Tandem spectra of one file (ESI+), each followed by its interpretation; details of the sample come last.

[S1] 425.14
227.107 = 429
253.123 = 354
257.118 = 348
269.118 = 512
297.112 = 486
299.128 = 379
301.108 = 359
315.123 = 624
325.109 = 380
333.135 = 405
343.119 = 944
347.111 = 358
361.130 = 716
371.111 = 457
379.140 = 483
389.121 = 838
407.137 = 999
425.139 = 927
Reads as calcium adduct ion (CaC15H31NO8S+). RT 218 s.

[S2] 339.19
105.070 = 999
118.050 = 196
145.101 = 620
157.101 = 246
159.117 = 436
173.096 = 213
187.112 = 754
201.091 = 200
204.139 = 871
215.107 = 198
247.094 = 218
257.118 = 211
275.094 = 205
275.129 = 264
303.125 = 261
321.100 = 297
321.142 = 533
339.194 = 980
Fragments with one fitting formula: 118.050 C4H8NO3+, 105.070 C8H9+. No confident formula. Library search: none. RT 218 s.

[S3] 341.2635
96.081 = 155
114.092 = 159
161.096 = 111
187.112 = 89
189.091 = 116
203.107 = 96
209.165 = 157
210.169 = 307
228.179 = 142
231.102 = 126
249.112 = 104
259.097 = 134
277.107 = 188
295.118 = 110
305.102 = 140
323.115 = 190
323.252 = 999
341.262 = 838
Fragments with one fitting formula: 114.092 C6H12NO+, 96.081 C6H10N+. No confident formula. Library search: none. RT 219 s.

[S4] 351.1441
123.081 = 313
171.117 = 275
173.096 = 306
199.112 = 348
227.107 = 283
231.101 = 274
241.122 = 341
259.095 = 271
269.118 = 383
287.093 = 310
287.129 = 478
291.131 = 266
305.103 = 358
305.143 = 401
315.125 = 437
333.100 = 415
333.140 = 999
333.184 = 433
Fragments with one fitting formula: 171.117 C13H15+, 123.081 C8H11O+. No confident formula. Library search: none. RT 219 s.

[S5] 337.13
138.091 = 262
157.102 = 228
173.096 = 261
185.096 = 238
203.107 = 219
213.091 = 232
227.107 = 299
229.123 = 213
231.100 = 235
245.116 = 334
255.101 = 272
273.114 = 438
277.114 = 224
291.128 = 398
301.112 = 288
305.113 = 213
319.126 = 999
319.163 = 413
Fragments with one fitting formula: 138.091 C8H12NO+. No confident formula. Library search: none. RT 220 s.

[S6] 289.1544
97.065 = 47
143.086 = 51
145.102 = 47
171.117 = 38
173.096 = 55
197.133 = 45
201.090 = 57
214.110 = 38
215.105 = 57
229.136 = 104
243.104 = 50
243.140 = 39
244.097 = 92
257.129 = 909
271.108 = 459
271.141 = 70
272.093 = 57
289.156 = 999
Fragments with one fitting formula: 143.086 C11H11+, 97.065 C6H9O+. No confident formula. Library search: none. RT 220 s.

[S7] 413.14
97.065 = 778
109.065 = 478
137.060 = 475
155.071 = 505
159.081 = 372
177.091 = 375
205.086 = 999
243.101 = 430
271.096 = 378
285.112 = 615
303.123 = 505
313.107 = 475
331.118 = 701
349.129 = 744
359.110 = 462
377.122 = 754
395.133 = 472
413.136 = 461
Reads as calcium adduct ion (CaC14H31NO8S+). RT 221 s.

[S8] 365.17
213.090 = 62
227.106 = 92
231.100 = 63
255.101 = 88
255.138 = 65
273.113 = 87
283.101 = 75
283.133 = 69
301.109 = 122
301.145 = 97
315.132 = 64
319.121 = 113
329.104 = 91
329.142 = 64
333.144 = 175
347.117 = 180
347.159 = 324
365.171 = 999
No confident formula. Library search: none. RT 222 s.

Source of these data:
Source given for the study: environmental samples
Acquired on: Q Exactive
Material: seawater dissolved organic matter
Latitude and longitude as deposited: 34.85 N, 121.47 W
Method: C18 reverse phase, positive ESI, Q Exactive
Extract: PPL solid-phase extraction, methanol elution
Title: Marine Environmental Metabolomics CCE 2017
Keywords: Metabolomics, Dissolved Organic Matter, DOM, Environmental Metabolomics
